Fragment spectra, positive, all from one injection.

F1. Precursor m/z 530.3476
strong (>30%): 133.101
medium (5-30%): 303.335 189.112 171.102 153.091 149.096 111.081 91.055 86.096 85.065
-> Ion C31H48NO6+, likely [M+NH4]+ of C31H44O6; structure open. Class: Benzene and substituted derivatives. (p = 0.89). Observed at 362 s.
Annotated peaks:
- 189.112 = C9H17O4+
- 171.102 = C9H15O3+
- 153.091 = C9H13O2+
- 149.096 = C10H13O+
- 133.101 = C10H13+
- 111.081 = C7H11O+
- 91.055 = C7H7+
- 85.065 = C5H9O+

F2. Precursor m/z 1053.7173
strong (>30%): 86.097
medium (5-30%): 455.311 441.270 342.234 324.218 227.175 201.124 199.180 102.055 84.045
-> Tentatively CCCCCCCCCCCCC1CC(=O)NC(CCC(=O)O)C(=O)NC(CC(C)C)C(=O)NC(CC(C)C)C(=O)NC(C(C)C)C(=O)NC(CC(=O)O)C(=O)NC(CC(C)C)C(=O)NC(CC(C)C)C(=O)O1 or a related isomer (C53H93N7O13, [M+NH4]+). (p = 0.52). Observed at 367 s.
Annotated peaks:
- 324.218 = C18H30NO4+
- 227.175 = C12H23N2O2+
- 201.124 = C9H17N2O3+
- 199.180 = C11H23N2O+
- 102.055 = C4H8NO2+
- 86.097 = C5H12N+
- 84.045 = C4H6NO+

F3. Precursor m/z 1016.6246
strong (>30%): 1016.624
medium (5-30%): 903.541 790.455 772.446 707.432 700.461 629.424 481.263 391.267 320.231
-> Tentatively Lipopeptide NO, CC(C)CCCCCCC1CC(=O)NC(CCC(=O)O)C(=O)NC(CC(C)C)C(=O)NC(CC(C)C)C(=O)NC(C(C)C)C(=O)NC(CC(=O)O)C(=O)NC(CC(C)C)C(=O)NC(CC(C)C)C(=O)O1 or a related isomer (C50H87N7O13, [M+Na]+). (p = 0.53). Observed at 363 s.
Candidates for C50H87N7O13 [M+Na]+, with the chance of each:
- Lipopeptide NO, CC(C)CCCCCCC1CC(=O)NC(CCC(=O)O)C(=O)NC(CC(C)C)C(=O)NC(CC(C)C)C(=O)NC(C(C)C)C(=O)NC(CC(=O)O)C(=O)NC(CC(C)C)C(=O)NC(CC(C)C)C(=O)O1: 0.16
- CCCCCCCCCC1CC(=O)NC(CCC(=O)O)C(=O)NC(CC(C)C)C(=O)NC(CC(C)C)C(=O)NC(C(C)C)C(=O)NC(CC(=O)O)C(=O)NC(CC(C)C)C(=O)NC(CC(C)C)C(=O)O1: 0.09
- CCC(C)C1NC(=O)C(CC(C)C)NC(=O)C(CC(=O)O)NC(=O)C(C(C)C)NC(=O)C(CC(C)C)NC(=O)C(CC(C)C)NC(=O)C(CCC(=O)O)NC(=O)CC(CCCCCCC(C)C)OC1=O (in silico): 0.03
- none of these: 0.72
Annotated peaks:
- 1016.624 = precursor
- 903.541 = C44H76N6NaO12+ (C6H11NO lost)
- 391.267 = C16H35N6O5+

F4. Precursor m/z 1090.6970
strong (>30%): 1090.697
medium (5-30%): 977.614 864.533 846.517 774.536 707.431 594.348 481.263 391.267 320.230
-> Best ion formula, uncertain: C54H97N7NaO14+. This ion alone may not settle the call. (p = 0.64). Observed at 368 s.
Annotated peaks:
- 1090.697 = precursor
- 977.614 = C48H86N6NaO13+ (C6H11NO lost)
- 391.267 = C16H35N6O5+
- 320.230 = C13H30N5O4+

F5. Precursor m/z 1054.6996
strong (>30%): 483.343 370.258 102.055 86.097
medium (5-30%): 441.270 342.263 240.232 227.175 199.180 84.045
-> Tentatively CCC(C)CCCCCCCCC(O)CC(=O)NC(CCC(=O)O)C(=O)NC(CC(C)C)C(=O)NC(CC(C)C)C(=O)NC(C(=O)NC(CC(=O)O)C(=O)NC(CC(C)C)C(=O)NC(CC(C)C)C(=O)O)C(C)C or a related isomer (C53H95N7O14, [M+H]+). Class: Carboxylic acids and derivatives. (p = 0.52). Observed at 362 s.
Candidates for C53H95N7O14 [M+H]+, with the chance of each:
- CCC(C)CCCCCCCCC(O)CC(=O)NC(CCC(=O)O)C(=O)NC(CC(C)C)C(=O)NC(CC(C)C)C(=O)NC(C(=O)NC(CC(=O)O)C(=O)NC(CC(C)C)C(=O)NC(CC(C)C)C(=O)O)C(C)C: 0.19
- CC(C)CCCCCCCCCC(O)CC(=O)NC(CCC(=O)O)C(=O)NC(CC(C)C)C(=O)NC(CC(C)C)C(=O)NC(C(=O)NC(CC(=O)O)C(=O)NC(CC(C)C)C(=O)NC(CC(C)C)C(=O)O)C(C)C: 0.12
- Gageostatin B, CCC(C)CC(C)CCCCCC(O)CC(=O)NC(CCC(=O)O)C(=O)NC(CC(C)C)C(=O)NC(CC(C)C)C(=O)NC(C(=O)NC(CC(=O)O)C(=O)NC(CC(C)C)C(=O)NC(CC(C)C)C(=O)O)C(C)C: 0.05
- none of these: 0.64
Annotated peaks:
- 240.232 = C15H30NO+
- 227.175 = C12H23N2O2+
- 199.180 = C11H23N2O+
- 102.055 = C4H8NO2+
- 86.097 = C5H12N+
- 84.045 = C4H6NO+

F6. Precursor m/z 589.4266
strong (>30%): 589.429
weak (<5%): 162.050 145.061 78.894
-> Best ion formula, uncertain: C30H62NaO9+. This ion alone may not settle the call. Observed at 366 s.

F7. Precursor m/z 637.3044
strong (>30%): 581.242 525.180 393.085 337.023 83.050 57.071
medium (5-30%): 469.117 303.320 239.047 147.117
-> Tentatively CC(C)(C)c1ccc(OP2(=O)OCC3(CO2)COP(=O)(Oc2ccc(C(C)(C)C)cc2C(C)(C)C)OC3)c(C(C)(C)C)c1 (C33H50O8P2, [M+H]+). (p = 0.64). Observed at 371 s.
Candidates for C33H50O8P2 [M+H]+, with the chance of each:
- CC(C)(C)c1ccc(OP2(=O)OCC3(CO2)COP(=O)(Oc2ccc(C(C)(C)C)cc2C(C)(C)C)OC3)c(C(C)(C)C)c1: 0.64
- none of these: 0.36
Annotated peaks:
- 581.242 = C29H43O8P2+ (C4H8 lost)
- 525.180 = C25H35O8P2+ (C8H16 lost)
- 239.047 = C11H12O4P+
- 147.117 = C11H15+
- 83.050 = C5H7O+
- 57.071 = C4H9+

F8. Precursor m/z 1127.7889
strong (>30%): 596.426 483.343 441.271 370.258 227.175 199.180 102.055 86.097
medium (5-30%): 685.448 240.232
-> Best ion formula, uncertain: C57H107N8O14+. This ion alone may not settle the call. (p = 0.62). Observed at 364 s.
Annotated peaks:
- 483.343 = C26H47N2O6+
- 370.258 = C18H34N4O4+•
- 240.232 = C15H30NO+
- 227.175 = C12H23N2O2+
- 199.180 = C11H23N2O+
- 102.055 = C4H8NO2+
- 86.097 = C5H12N+

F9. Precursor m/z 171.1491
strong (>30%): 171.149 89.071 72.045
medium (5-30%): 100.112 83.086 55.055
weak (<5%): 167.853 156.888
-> Ion C9H19N2O+, likely [M+H]+ of C9H18N2O; structure open. (p = 0.90). Observed at 360 s.
Candidates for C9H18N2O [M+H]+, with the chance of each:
- 3-Cyclohexyl-1,1-dimethylurea, CN(C)C(=O)NC1CCCCC1: 0.28
- none of these: 0.72
Annotated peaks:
- 171.149 = precursor
- 100.112 = C6H14N+ (C3H5NO lost)
- 89.071 = C3H9N2O+ (C6H10 lost)
- 83.086 = C6H11+ (C3H8N2O lost)
- 72.045 = C3H6NO+ (C6H13N lost)
- 55.055 = C4H7+ (C5H12N2O lost)

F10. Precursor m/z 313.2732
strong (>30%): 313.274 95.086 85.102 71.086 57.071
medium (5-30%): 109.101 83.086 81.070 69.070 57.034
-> Probably MG 16:0, C19H38O4, as [M+H-H2O]+. (p = 0.84). Observed at 368 s.
Annotated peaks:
- 313.274 = precursor
- 109.101 = C8H13+
- 95.086 = C7H11+
- 85.102 = C6H13+
- 83.086 = C6H11+
- 81.070 = C6H9+
- 71.086 = C5H11+
- 69.070 = C5H9+
- 57.071 = C4H9+
- 57.034 = C3H5O+

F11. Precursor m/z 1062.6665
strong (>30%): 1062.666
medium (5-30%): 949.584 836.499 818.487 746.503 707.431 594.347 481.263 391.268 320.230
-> Tentatively CC(C)CCCCCCCCC(O)CC(=O)NC(CCC(=O)O)C(=O)NC(CC(C)C)C(=O)NC(CC(C)C)C(=O)NC(C(=O)NC(CC(=O)O)C(=O)NC(CC(C)C)C(=O)NC(CC(C)C)C(=O)O)C(C)C or a related isomer (C52H93N7O14, [M+Na]+). Class: Carboxylic acids and derivatives. (p = 0.51). Observed at 359 s.
Annotated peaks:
- 1062.666 = precursor
- 949.584 = C46H82N6NaO13+ (C6H11NO lost)
- 320.230 = C13H30N5O4+

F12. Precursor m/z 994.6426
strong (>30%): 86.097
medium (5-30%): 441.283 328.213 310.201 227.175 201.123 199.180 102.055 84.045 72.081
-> Ion C50H88N7O13+, likely [M+H]+ of C50H87N7O13; structure open. (p = 0.96). Observed at 364 s.
Candidates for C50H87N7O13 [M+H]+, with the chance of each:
- CCCCCCCCCC1CC(=O)NC(CCC(=O)O)C(=O)NC(CC(C)C)C(=O)NC(CC(C)C)C(=O)NC(C(C)C)C(=O)NC(CC(=O)O)C(=O)NC(CC(C)C)C(=O)NC(CC(C)C)C(=O)O1: 0.23
- Lipopeptide NO, CC(C)CCCCCCC1CC(=O)NC(CCC(=O)O)C(=O)NC(CC(C)C)C(=O)NC(CC(C)C)C(=O)NC(C(C)C)C(=O)NC(CC(=O)O)C(=O)NC(CC(C)C)C(=O)NC(CC(C)C)C(=O)O1: 0.20
- none of these: 0.57
Annotated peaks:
- 441.283 = C20H37N6O5+
- 310.201 = C17H28NO4+
- 227.175 = C12H23N2O2+
- 201.123 = C9H17N2O3+
- 199.180 = C11H23N2O+
- 102.055 = C4H8NO2+
- 86.097 = C5H12N+
- 84.045 = C4H6NO+
- 72.081 = C4H10N+

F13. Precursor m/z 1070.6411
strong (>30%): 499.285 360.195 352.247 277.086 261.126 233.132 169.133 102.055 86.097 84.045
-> Ion C52H92N7O14S+, likely [M+H]+ of C52H91N7O14S; structure open. This scan alone may not settle the call. (p = 0.74). Observed at 360 s.
Annotated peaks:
- 352.247 = C18H32N4O3+•
- 233.132 = C10H21N2O2S+
- 169.133 = C9H17N2O+
- 102.055 = C4H8NO2+
- 86.097 = C5H12N+
- 84.045 = C4H6NO+

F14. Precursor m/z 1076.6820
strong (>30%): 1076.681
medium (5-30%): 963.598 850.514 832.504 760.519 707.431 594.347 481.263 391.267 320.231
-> Tentatively CCC(C)CCCCCCCCC(O)CC(=O)NC(CCC(=O)O)C(=O)NC(CC(C)C)C(=O)NC(CC(C)C)C(=O)NC(C(=O)NC(CC(=O)O)C(=O)NC(CC(C)C)C(=O)NC(CC(C)C)C(=O)O)C(C)C or a related isomer (C53H95N7O14, [M+Na]+). Class: Carboxylic acids and derivatives. (p = 0.51). Observed at 363 s.
Candidates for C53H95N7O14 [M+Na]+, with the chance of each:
- CC(C)CCCCCCCCCC(O)CC(=O)NC(CCC(=O)O)C(=O)NC(CC(C)C)C(=O)NC(CC(C)C)C(=O)NC(C(=O)NC(CC(=O)O)C(=O)NC(CC(C)C)C(=O)NC(CC(C)C)C(=O)O)C(C)C: 0.14
- CCC(C)CCCCCCCCC(O)CC(=O)NC(CCC(=O)O)C(=O)NC(CC(C)C)C(=O)NC(CC(C)C)C(=O)NC(C(=O)NC(CC(=O)O)C(=O)NC(CC(C)C)C(=O)NC(CC(C)C)C(=O)O)C(C)C: 0.13
- Gageostatin B, CCC(C)CC(C)CCCCCC(O)CC(=O)NC(CCC(=O)O)C(=O)NC(CC(C)C)C(=O)NC(CC(C)C)C(=O)NC(C(=O)NC(CC(=O)O)C(=O)NC(CC(C)C)C(=O)NC(CC(C)C)C(=O)O)C(C)C: 0.03
- none of these: 0.70
Annotated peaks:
- 1076.681 = precursor
- 391.267 = C16H35N6O5+

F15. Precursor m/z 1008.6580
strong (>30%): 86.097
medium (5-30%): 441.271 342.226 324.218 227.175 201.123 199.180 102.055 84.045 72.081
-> Ion C51H90N7O13+, likely [M+H]+ of C51H89N7O13; structure open. Class: Peptidomimetics. (p = 0.99). Observed at 368 s.
Candidates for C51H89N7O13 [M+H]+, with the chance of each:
- Surfactin A, CC(C)CCCCCCCC1CC(=O)NC(CCC(=O)O)C(=O)NC(CC(C)C)C(=O)NC(CC(C)C)C(=O)NC(C(C)C)C(=O)NC(CC(=O)O)C(=O)NC(CC(C)C)C(=O)NC(CC(C)C)C(=O)O1: 0.30
- CCC(C)CCCCCCC1CC(=O)NC(CCC(=O)O)C(=O)NC(CC(C)C)C(=O)NC(CC(C)C)C(=O)NC(C(C)C)C(=O)NC(CC(=O)O)C(=O)NC(CC(C)C)C(=O)NC(C(C)CC)C(=O)O1: 0.16
- CCC(C)CCCCCCC1CC(=O)NC(CCC(=O)O)C(=O)NC(CC(C)C)C(=O)NC(CC(C)C)C(=O)NC(C(C)C)C(=O)NC(CC(=O)O)C(=O)NC(CC(C)C)C(=O)NC(CC(C)C)C(=O)O1: 0.16
- CCC(C)C1NC(=O)C(CC(C)C)NC(=O)C(CC(=O)O)NC(=O)C(C(C)C)NC(=O)C(CC(C)C)NC(=O)C(CC(C)C)NC(=O)C(CCC(=O)O)NC(=O)CC(CCCCCCCC(C)C)OC1=O: 0.13
- none of these: 0.25
Annotated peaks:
- 342.226 = C14H28N7O3+
- 324.218 = C18H30NO4+
- 227.175 = C12H23N2O2+
- 201.123 = C9H17N2O3+
- 199.180 = C11H23N2O+
- 102.055 = C4H8NO2+
- 86.097 = C5H12N+
- 84.045 = C4H6NO+
- 72.081 = C4H10N+

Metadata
Organisms in the study include: Botrytis cinerea, Bacillus subtilis
Mass spectrometer: Q Exactive HF
Preparation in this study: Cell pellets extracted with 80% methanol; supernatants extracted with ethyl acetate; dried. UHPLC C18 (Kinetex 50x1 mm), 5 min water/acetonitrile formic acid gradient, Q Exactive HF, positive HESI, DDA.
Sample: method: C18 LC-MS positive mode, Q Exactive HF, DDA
Title: Botrytis-Bacillus - Interaction
